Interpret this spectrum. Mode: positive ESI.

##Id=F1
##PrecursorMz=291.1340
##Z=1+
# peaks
pk 58.0660 3, pk 88.0401 3, pk 94.0627 15, pk 116.0684 5,
pk 146.0616 6, pk 158.0602 11 C10H8NO+, pk 174.0931 2, pk 175.0829 3,
pk 177.1237 3, pk 187.0855 9, pk 197.1112 3, pk 214.1124 5,
pk 215.1149 7, pk 218.8640 2, pk 227.1192 35, pk 245.1228 8,
pk 247.0979 6, pk 247.1387 8, pk 249.1898 3, pk 259.1160 8,
pk 261.1216 8, pk 273.1235 100 C15H17N2O3+ loss of H2O, pk 274.1110 5, pk 291.1344 36 C15H19N2O4+ precursor
$$$$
Ion C15H19N2O4+, likely [M+H]+ of C15H18N2O4; structure open.

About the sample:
Source: Homo sapiens
MS platform: 6545 Q-TOF LC/MS
Dose: 20 uL injection
Study: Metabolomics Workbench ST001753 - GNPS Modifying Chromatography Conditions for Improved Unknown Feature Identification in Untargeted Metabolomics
